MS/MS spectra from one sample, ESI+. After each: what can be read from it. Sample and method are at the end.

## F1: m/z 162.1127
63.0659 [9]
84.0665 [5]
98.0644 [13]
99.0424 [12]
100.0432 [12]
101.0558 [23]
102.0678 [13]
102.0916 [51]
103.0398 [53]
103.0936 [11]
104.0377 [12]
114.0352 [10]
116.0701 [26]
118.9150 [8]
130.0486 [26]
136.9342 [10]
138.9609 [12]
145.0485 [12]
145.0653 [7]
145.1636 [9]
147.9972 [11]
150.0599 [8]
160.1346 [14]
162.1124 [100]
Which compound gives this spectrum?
Tentative composition C7H16NO3+. Elutes at 0.3 min.

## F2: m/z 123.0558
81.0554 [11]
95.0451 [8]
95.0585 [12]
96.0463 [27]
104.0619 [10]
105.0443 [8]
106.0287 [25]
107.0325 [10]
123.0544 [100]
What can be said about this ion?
The ion is C6H7N2O+. This scan alone may not settle the call. Elutes at 0.4 min.

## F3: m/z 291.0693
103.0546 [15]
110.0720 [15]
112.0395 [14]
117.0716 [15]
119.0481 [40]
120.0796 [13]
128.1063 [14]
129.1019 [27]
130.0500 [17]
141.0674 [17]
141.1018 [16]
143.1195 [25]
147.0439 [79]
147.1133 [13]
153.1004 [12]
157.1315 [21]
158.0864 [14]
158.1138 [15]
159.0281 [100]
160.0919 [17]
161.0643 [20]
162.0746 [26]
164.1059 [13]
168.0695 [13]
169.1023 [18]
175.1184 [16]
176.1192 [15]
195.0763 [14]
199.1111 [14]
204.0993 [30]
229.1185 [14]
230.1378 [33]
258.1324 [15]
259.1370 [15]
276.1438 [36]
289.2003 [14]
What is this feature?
The ion is C10H12N4NaO5+. Another ion of the same compound would help confirm this. Elutes at 0.4 min.

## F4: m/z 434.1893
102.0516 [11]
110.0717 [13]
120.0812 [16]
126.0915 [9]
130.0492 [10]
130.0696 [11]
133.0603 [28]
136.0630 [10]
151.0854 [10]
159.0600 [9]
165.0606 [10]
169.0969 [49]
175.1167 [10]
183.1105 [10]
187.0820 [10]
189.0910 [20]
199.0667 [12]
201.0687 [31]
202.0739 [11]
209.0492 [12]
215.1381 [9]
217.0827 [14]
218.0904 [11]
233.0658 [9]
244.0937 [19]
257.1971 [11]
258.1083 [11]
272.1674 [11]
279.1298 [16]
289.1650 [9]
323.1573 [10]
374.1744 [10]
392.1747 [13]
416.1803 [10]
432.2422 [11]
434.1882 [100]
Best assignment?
C17H32N5O4S2+; most likely C17H31N5O4S2 as [M+H]+. No structure assigned. This scan alone may not settle the call. Elutes at 0.5 min.
Fragment ions: 434.1882: precursor; 416.1803: C17H30N5O3S2+ (H2O lost); 323.1573: C12H27N4O2S2+ (C5H5NO2 lost); 272.1674: C14H26NO2S+ (C3H6N4O2S lost); 258.1083: C11H20N3S2+ (C6H12N2O4 lost); 257.1971: C12H25N4O2+ (C5H7NO2S2 lost); 244.0937: C10H18N3S2+ (C7H14N2O4 lost); 217.0827: C9H17N2S2+; 215.1381: C10H19N2O3+; 209.0492: C8H9N4OS+; 189.0910: C12H13O2+; 187.0820: C6H11N4O3+; 169.0969: C8H13N2O2+; 159.0600: C6H11N2OS+; 133.0603: C4H9N2O3+; 130.0696: C6H12NS+; 130.0492: C5H8NO3+; 126.0915: C7H12NO+; 120.0812: C8H10N+; 110.0717: C5H8N3+

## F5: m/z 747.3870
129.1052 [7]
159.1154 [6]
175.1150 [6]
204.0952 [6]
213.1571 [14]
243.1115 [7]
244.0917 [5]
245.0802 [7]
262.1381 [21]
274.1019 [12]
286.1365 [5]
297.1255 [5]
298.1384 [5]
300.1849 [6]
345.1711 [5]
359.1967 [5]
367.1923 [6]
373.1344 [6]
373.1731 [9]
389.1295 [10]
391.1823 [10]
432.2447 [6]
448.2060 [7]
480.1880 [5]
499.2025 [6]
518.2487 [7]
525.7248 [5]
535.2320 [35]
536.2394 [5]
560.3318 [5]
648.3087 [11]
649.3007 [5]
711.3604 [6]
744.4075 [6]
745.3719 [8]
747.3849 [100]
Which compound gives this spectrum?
C31H55N8O13+; most likely C31H54N8O13 as [M+H]+. No structure assigned. This scan alone may not settle the call. Elutes at 0.5 min.
Fragment ions: 747.3849: precursor; 649.3007: C26H45N6O13+ (C5H10N2 lost); 648.3087: C27H46N5O13+ (C4H9N3 lost); 518.2487: C21H36N5O10+; 286.1365: C7H20N5O7+; 244.0917: C9H14N3O5+
Ranked candidates for C31H54N8O13 [M+H]+: CC(C)CC(NC(=O)C(N)C(C)C)C(=O)NC(CO)C(=O)NCC(=O)NC(CCC(=O)O)C(=O)NC(CC(=O)O)C(=O)NC(CCCCN)C(=O)O (0.28); CCC(C)C(NC(=O)C(N)C(C)C)C(=O)NC(CO)C(=O)NCC(=O)NC(CCC(=O)O)C(=O)NC(CC(=O)O)C(=O)NC(CCCCN)C(=O)O (in silico) (0.06); CC(C)CC(NC(=O)C(N)C(C)C)C(=O)NC(CO)C(=O)NC(C)C(=O)NC(CC(=O)O)C(=O)NC(CC(=O)O)C(=O)NC(CCCCN)C(=O)O (0.03); none of these (0.63)

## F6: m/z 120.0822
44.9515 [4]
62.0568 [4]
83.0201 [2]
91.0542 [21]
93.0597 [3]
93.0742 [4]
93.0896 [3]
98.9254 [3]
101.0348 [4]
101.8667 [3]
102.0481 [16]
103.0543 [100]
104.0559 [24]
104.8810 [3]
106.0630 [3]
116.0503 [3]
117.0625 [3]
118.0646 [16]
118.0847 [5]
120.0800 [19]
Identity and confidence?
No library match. No formula scored well. Small ions: 103.0543 C8H7+, 91.0542 C7H7+. Possible markers: 91.0542 (benzyl or tropylium). Elutes at 0.5 min.

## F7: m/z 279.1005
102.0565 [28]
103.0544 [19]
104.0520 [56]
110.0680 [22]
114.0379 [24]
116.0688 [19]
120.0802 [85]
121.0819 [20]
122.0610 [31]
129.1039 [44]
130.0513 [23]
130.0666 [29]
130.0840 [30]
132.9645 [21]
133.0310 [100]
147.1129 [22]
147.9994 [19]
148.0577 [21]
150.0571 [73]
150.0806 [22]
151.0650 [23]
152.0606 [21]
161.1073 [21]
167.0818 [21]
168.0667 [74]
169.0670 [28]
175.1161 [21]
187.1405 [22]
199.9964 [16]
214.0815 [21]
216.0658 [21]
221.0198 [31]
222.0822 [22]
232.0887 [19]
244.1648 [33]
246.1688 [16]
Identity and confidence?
Tentatively gamma-Glutamylmethionine, CSCCC(NC(=O)CCC(N)C(=O)O)C(=O)O or a related isomer (C10H18N2O5S, [M+H]+). Class: Carboxylic acids and derivatives. Elutes at 0.6 min.
Fragment ions: 175.1161: C9H19OS+ (CN2O4 lost); 169.0670: C9H13OS+ (CH6N2O4 lost); 168.0667: C8H10NO3+ (C2H9NO2S lost); 167.0818: C8H11N2O2+ (C2H8O3S lost); 150.0571: C5H12NO2S+ (C5H7NO3 lost); 147.1129: C6H15N2O2+ (C4H4O3S lost); 133.0310: C5H9O2S+ (C5H10N2O3 lost); 122.0610: C7H8NO+ (C3H11NO4S lost); 120.0802: C8H10N+ (C2H9NO5S lost); 114.0379: C5H8NS+ (C5H11NO5 lost); 104.0520: C4H10NS+ (C6H9NO5 lost); 103.0544: C8H7+ (C2H12N2O5S lost)
Ranked candidates for C10H18N2O5S [M+H]+: gamma-Glutamylmethionine, CSCCC(NC(=O)CCC(N)C(=O)O)C(=O)O (0.37); Glu-Met, CSCCC(NC(=O)C(N)CCC(=O)O)C(=O)O (0.04); none of these (0.59)

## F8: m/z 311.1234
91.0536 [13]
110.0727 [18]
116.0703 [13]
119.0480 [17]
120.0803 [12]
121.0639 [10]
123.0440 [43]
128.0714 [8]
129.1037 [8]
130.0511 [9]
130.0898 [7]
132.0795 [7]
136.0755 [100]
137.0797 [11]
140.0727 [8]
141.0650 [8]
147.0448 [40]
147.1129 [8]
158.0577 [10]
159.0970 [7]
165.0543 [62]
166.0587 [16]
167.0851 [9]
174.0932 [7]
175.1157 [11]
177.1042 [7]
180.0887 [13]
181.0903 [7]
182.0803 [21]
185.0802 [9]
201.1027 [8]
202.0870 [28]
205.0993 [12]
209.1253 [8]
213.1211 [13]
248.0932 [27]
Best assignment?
Likely Glutamyltyrosine, NC(CCC(=O)NC(Cc1ccc(O)cc1)C(=O)O)C(=O)O (C14H18N2O6, [M+H]+). Class: Carboxylic acids and derivatives. Elutes at 0.6 min.
Fragment ions: 248.0932: C13H14NO4+ (CH5NO2 lost); 202.0870: C12H12NO2+ (C2H7NO4 lost); 201.1027: C12H13N2O+ (C2H6O5 lost); 185.0802: C9H13O4+ (C5H6N2O2 lost); 182.0803: C9H12NO3+ (piece *NC(Cc1ccc(O)cc1)C(=O)O); 167.0851: C13H11+ (CH8N2O6 lost); 165.0543: C9H9O3+ (piece *C(Cc1ccc(O)cc1)C(=O)O); 147.1129: C6H15N2O2+ (C8H4O4 lost); 147.0448: C9H7O2+ (C5H12N2O4 lost); 141.0650: C6H9N2O2+ (C8H10O4 lost); 136.0755: C8H10NO+ tyrosine immonium; 132.0795: C9H10N+ (C5H9NO6 lost); 130.0511: C5H8NO3+ (piece *C(=O)CCC(N)C(=O)O); 128.0714: C6H10NO2+ (C8H9NO4 lost); 123.0440: C7H7O2+ (C7H12N2O4 lost); 121.0639: C8H9O+ (C6H10N2O5 lost); 120.0803: C8H10N+ phenylalanine immonium; 119.0480: C8H7O+ (C6H12N2O5 lost); 116.0703: C5H10NO2+ (C9H9NO4 lost); 91.0536: C7H7+ benzyl/tropylium
Ranked candidates for C14H18N2O6 [M+H]+: Glutamyltyrosine, NC(CCC(=O)NC(Cc1ccc(O)cc1)C(=O)O)C(=O)O (0.89); none of these (0.11)

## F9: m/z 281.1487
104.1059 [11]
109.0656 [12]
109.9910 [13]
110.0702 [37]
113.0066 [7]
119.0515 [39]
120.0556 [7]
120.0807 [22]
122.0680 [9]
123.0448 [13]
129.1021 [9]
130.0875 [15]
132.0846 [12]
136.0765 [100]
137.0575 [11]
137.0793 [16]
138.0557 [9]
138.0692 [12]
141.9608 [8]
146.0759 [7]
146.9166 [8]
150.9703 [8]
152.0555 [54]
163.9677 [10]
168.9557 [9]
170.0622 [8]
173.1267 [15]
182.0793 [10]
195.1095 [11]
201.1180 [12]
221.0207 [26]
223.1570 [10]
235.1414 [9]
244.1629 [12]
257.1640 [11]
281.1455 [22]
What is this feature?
Tentative composition C14H21N2O4+. Some main peaks are unassigned, so the spectrum may be mixed. Elutes at 0.7 min.

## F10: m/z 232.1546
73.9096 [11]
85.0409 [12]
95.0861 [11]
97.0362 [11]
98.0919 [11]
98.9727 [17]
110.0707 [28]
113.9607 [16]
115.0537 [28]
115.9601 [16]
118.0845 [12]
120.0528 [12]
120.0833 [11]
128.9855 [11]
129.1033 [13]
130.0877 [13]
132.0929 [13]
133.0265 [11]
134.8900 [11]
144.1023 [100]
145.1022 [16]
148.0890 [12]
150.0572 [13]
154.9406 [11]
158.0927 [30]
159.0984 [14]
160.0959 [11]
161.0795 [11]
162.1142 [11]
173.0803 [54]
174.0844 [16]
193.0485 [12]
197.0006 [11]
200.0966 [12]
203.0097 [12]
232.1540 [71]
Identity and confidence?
Tentative composition C11H22NO4+. Some main peaks are unassigned, so the spectrum may be mixed. Elutes at 0.7 min.

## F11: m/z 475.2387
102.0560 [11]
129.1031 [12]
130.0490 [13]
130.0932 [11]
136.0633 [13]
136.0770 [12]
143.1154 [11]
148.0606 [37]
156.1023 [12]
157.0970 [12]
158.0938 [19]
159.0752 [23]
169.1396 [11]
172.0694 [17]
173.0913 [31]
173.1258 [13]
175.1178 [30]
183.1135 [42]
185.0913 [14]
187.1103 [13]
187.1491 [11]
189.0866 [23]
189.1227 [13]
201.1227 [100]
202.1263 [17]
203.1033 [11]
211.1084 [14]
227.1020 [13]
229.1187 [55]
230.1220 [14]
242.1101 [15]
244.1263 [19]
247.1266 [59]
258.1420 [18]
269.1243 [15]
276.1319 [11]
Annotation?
Tentative composition C20H35N4O9+. Elutes at 0.8 min.
Fragment ions: 229.1187: C10H17N2O4+; 227.1020: C10H15N2O4+; 211.1084: C10H15N2O3+; 203.1033: C8H15N2O4+; 201.1227: C9H17N2O3+; 189.1227: C8H17N2O3+; 189.0866: C7H13N2O4+; 187.1491: C14H19+; 185.0913: C8H13N2O3+; 183.1135: C9H15N2O2+; 175.1178: C6H15N4O2+; 173.0913: C7H13N2O3+; 159.0752: C6H11N2O3+; 157.0970: C7H13N2O2+; 156.1023: C8H14NO2+; 148.0606: C5H10NO4+; 136.0770: C8H10NO+; 130.0490: C5H8NO3+; 102.0560: C4H8NO2+

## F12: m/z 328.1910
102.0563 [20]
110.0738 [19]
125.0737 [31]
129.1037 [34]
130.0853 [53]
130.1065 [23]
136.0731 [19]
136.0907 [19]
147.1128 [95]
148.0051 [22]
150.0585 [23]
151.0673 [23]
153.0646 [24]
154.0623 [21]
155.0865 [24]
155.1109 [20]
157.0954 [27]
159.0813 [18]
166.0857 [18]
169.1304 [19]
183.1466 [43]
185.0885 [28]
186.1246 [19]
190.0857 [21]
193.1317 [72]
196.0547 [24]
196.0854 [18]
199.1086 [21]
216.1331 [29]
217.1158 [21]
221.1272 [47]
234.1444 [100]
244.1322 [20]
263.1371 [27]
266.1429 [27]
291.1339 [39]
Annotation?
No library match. No formula scored well. Small ions: 155.0865 C12H11+, 102.0563 C4H8NO2+. Elutes at 0.8 min.

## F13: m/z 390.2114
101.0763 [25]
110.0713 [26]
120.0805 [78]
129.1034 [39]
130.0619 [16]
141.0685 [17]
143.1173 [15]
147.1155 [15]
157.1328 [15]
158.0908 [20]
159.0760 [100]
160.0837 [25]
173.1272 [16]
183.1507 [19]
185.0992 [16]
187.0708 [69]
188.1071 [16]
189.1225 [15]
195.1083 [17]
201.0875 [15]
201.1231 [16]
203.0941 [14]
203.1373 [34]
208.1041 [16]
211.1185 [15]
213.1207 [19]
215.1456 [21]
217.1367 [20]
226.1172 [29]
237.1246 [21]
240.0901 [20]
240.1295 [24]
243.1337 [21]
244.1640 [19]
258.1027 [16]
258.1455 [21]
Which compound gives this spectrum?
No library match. No formula scored well. Small ions: 120.0805 C8H10N+. Possible markers: 120.0805 (phenylalanine immonium). Elutes at 0.8 min.

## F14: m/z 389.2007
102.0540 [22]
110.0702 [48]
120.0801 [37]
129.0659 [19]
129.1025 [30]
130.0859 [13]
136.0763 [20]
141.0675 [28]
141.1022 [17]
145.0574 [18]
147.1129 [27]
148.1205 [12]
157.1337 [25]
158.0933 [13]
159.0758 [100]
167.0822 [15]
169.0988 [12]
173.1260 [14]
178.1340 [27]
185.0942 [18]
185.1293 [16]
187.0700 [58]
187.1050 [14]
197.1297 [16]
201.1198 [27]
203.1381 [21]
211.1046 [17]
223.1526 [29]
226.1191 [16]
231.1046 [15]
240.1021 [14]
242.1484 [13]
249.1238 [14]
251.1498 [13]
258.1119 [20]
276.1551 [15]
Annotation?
Tentative composition C16H29N4O7+. This scan alone may not settle the call. Elutes at 0.9 min.
Fragment ions: 276.1551: C11H22N3O5+ (C5H7NO2 lost); 258.1119: C15H16NO3+ (CH13N3O4 lost); 249.1238: C13H17N2O3+ (C3H12N2O4 lost); 242.1484: C11H20N3O3+ (C5H9NO4 lost); 240.1021: C15H14NO2+ (CH15N3O5 lost); 226.1191: C10H16N3O3+ (C6H13NO4 lost); 211.1046: C5H15N4O5+ (C11H14O2 lost); 203.1381: C9H19N2O3+ (C7H10N2O4 lost); 197.1297: C10H17N2O2+ (C6H12N2O5 lost); 187.0700: C7H11N2O4+; 185.1293: C9H17N2O2+; 178.1340: C10H16N3+; 167.0822: C8H11N2O2+; 159.0758: C6H11N2O3+; 158.0933: C6H12N3O2+; 157.1337: C8H17N2O+; 147.1129: C6H15N2O2+; 141.1022: C7H13N2O+; 136.0763: C8H10NO+; 130.0859: C6H12NO2+; 129.0659: C5H9N2O2+; 120.0801: C8H10N+; 110.0702: C5H8N3+; 102.0540: C4H8NO2+
Ranked candidates for C16H28N4O7 [M+H]+: Glu-Gln-Leu, CC(C)CC(NC(=O)C(CCC(N)=O)NC(=O)C(N)CCC(=O)O)C(=O)O (0.08); Gln-Glu-Ile, CCC(C)C(NC(=O)C(CCC(=O)O)NC(=O)C(N)CCC(N)=O)C(=O)O (0.03); none of these (0.89)

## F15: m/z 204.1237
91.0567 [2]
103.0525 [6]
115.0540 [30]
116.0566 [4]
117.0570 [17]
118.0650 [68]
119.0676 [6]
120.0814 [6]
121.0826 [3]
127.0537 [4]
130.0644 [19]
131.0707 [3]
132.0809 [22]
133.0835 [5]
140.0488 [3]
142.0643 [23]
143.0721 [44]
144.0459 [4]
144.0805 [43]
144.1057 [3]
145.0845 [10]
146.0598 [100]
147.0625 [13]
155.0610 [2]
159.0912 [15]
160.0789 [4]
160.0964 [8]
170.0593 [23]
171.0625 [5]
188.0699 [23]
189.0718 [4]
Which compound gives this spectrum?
Tentative composition C9H18NO4+. This spectrum alone may not be enough to confirm it. Some main peaks are unassigned, so the spectrum may be mixed. Elutes at 0.9 min.

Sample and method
Mass spectrometer: maXis
Preparation in this study: Aqueous and organic extraction fractions; LC-MS on a Bruker maXis QTOF.
Run type: pooled QC
Title: Mouse dataset
Keywords: Mouse
MassIVE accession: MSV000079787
